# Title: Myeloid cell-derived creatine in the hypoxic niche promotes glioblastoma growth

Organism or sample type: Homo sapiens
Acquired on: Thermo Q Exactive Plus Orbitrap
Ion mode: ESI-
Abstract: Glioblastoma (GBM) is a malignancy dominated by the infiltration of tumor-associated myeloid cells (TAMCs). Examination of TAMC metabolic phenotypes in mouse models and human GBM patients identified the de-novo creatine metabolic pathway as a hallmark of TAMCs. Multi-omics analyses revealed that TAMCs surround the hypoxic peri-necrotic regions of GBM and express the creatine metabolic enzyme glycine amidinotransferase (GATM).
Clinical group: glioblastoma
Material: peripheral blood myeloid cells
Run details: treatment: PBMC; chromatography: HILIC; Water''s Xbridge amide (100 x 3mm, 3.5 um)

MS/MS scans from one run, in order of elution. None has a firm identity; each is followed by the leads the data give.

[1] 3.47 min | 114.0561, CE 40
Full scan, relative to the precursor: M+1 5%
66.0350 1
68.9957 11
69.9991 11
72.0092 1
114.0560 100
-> Composition C5H8NO2-; not identified further.

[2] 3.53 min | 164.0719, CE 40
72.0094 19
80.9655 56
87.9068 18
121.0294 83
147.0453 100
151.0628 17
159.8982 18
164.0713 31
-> [M-H]- of C9H11NO2; probably Phenylalanine, NC(Cc1ccccc1)C(=O)O or a near isomer. Estimated probability 0.85.
Peak formulas, by exact mass: 164.0713 C9H10NO2- precursor | 151.0628 C8H9NO2-• | 147.0453 C9H7O2- | 121.0294 C7H5O2- | 72.0094 C2H2NO2-
Chance of each structure for C9H11NO2 [M-H]-: Phenylalanine, NC(Cc1ccccc1)C(=O)O, p=0.46 | other, p=0.54

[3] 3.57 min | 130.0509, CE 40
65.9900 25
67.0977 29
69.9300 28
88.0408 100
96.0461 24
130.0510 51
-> Composition C5H8NO3-; not identified further. The spectrum may be mixed.

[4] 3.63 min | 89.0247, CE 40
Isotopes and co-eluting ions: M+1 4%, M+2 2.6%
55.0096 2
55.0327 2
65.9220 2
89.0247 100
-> Ion formula probably C3H5O3-. A better scan would help confirm this.

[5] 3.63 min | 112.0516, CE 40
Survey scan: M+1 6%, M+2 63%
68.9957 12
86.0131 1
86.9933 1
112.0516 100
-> Ion formula probably C4H6N3O-.

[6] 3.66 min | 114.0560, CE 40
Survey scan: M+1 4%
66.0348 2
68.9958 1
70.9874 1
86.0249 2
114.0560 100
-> Ion C5H8NO2-, likely [M-H]- of C5H9NO2; structure open. Estimated probability 0.89.
Peak formulas, by exact mass: 114.0560 C5H8NO2- precursor | 86.0249 C3H4NO2- | 66.0348 C4H4N-

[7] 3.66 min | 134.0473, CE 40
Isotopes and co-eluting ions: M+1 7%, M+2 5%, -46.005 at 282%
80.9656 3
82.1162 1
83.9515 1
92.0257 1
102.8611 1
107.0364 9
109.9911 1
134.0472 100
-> Composition C5H4N5-; not identified further. A better scan would help confirm this. Estimated probability 0.98.
Peak formulas, by exact mass: 134.0472 C5H4N5- precursor | 107.0364 C4H3N4- | 92.0257 C4H2N3-

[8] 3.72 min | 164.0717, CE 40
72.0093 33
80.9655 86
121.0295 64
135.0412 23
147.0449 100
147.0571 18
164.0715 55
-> [M-H]- of C9H11NO2; probably Phenylalanine, NC(Cc1ccccc1)C(=O)O or a near isomer. Estimated probability 0.85.
Peak formulas, by exact mass: 164.0715 C9H10NO2- precursor | 147.0449 C9H7O2- | 121.0295 C7H5O2- | 72.0093 C2H2NO2-
Chance of each structure for C9H11NO2 [M-H]-: Phenylalanine, NC(Cc1ccccc1)C(=O)O, p=0.45 | other, p=0.55

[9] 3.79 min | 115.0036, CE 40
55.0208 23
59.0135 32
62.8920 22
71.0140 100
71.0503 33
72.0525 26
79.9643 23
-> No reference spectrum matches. Formula: undetermined. Losses from the precursor: CO2 to 71.0140. Fragments with one fitting formula: 71.0140 C3H3O2-, 59.0135 C2H3O2-. The spectrum may be mixed.

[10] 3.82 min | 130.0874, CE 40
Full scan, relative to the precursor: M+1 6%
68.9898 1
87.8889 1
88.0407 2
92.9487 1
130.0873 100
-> Composition C6H12NO2-; not identified further.

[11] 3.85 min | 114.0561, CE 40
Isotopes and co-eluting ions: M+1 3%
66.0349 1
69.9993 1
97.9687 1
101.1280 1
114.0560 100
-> Ion C5H8NO2-, likely [M-H]- of C5H9NO2; structure open.

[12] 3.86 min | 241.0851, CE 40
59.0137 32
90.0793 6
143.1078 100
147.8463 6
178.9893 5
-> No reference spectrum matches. Tentative formulas, best first: C8H18O6P- 0.12. Losses from the precursor: H3PO4 to 143.1078. Fragments with one fitting formula: 143.1078 C8H15O2-, 59.0137 C2H3O2-. The spectrum may be mixed.

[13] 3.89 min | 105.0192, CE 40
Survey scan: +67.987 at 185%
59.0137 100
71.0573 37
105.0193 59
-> Composition C3H5O4-; not identified further. A better scan would help confirm this. Estimated probability 0.98.
Peak formulas, by exact mass: 105.0193 C3H5O4- precursor | 59.0137 C2H3O2-

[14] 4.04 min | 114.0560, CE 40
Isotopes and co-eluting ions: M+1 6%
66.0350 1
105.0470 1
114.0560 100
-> Composition C5H8NO2-; not identified further. A better scan would help confirm this.

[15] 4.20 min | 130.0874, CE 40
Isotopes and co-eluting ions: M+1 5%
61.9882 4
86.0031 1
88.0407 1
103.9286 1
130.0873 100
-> Composition C6H12NO2-; not identified further.

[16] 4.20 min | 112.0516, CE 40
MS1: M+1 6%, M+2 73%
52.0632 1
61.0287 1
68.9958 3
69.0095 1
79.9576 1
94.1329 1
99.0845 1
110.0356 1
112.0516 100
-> Ion C4H6N3O-, likely [M-H]- of C4H7N3O; structure open.

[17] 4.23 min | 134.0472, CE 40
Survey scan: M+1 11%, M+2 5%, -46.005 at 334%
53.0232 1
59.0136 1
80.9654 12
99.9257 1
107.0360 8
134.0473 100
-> Composition C5H4N5-; not identified further.

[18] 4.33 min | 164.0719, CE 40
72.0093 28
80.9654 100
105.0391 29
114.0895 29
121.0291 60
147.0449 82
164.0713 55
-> Composition C9H10NO2-; not identified further. Estimated probability 1.00.
Peak formulas, by exact mass: 164.0713 C9H10NO2- precursor | 147.0449 C9H7O2- | 121.0291 C7H5O2- | 72.0093 C2H2NO2-

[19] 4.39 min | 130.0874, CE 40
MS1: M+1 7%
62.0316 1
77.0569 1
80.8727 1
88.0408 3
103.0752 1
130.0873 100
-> Composition C6H12NO2-; not identified further.

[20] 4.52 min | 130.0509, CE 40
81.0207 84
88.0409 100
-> Composition C5H8NO3-; not identified further. A better scan would help confirm this. Estimated probability 0.98. The spectrum may be mixed.
Peak formulas, by exact mass: 88.0409 C3H6NO2-

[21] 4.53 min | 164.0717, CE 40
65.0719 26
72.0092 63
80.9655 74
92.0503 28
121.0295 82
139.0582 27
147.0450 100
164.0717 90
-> [M-H]- of C9H11NO2; probably Phenylalanine, NC(Cc1ccccc1)C(=O)O or a near isomer. Estimated probability 0.84.
Peak formulas, by exact mass: 164.0717 C9H10NO2- precursor | 147.0450 C9H7O2- | 121.0295 C7H5O2- | 92.0503 C6H6N- | 72.0092 C2H2NO2-
Chance of each structure for C9H11NO2 [M-H]-: Phenylalanine, NC(Cc1ccccc1)C(=O)O, p=0.45 | other, p=0.55

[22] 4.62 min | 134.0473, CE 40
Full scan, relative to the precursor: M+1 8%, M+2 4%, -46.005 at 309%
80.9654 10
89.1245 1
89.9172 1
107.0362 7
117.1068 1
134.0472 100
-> Ion formula probably C5H4N5-.

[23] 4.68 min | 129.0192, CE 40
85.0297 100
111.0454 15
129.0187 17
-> Ion C5H5O4-, likely [M-H]- of C5H6O4; structure open. Estimated probability 0.76. The spectrum may be mixed.
Peak formulas, by exact mass: 129.0187 C5H5O4- precursor | 85.0297 C4H5O2-
Chance of each structure for C5H6O4 [M-H]-: Itaconic acid, C=C(CC(=O)O)C(=O)O, p=0.11 | 2-(4-oxooxetan-2-yl)acetic acid, O=C(O)CC1CC(=O)O1, p=0.04 | 3-acetyloxirane-2-carboxylic acid, CC(=O)C1OC1C(=O)O, p=0.03 | other, p=0.82

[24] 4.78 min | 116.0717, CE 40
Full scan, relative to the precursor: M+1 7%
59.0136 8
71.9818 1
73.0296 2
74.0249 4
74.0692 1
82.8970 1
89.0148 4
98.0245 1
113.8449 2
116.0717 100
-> Composition C5H10NO2-; not identified further. A better scan would help confirm this. Estimated probability 0.98.
Peak formulas, by exact mass: 116.0717 C5H10NO2- precursor | 74.0249 C2H4NO2- | 73.0296 C3H5O2- | 59.0136 C2H3O2-

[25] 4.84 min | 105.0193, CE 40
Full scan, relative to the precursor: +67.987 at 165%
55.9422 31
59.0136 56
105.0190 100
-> Composition C3H5O4-; not identified further. A better scan would help confirm this. Estimated probability 0.98.
Peak formulas, by exact mass: 105.0190 C3H5O4- precursor | 59.0136 C2H3O2-

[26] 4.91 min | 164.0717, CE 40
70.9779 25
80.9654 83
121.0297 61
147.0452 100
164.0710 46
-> Ion C9H10NO2-, likely [M-H]- of C9H11NO2; structure open. Estimated probability 0.85.
Peak formulas, by exact mass: 164.0710 C9H10NO2- precursor | 147.0452 C9H7O2- | 121.0297 C7H5O2-

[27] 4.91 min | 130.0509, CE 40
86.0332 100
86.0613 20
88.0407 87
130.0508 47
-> Composition C5H8NO3-; not identified further. Estimated probability 1.00. The spectrum may be mixed.
Peak formulas, by exact mass: 130.0508 C5H8NO3- precursor | 88.0407 C3H6NO2- | 86.0613 C4H8NO-

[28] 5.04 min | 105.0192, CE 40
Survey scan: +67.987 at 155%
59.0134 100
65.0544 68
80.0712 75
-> Ion formula probably C3H5O4-.

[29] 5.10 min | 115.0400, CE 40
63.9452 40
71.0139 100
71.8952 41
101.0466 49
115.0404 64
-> Ion C5H7O3-, likely [M-H]- of C5H8O3; structure open. The spectrum may be mixed.
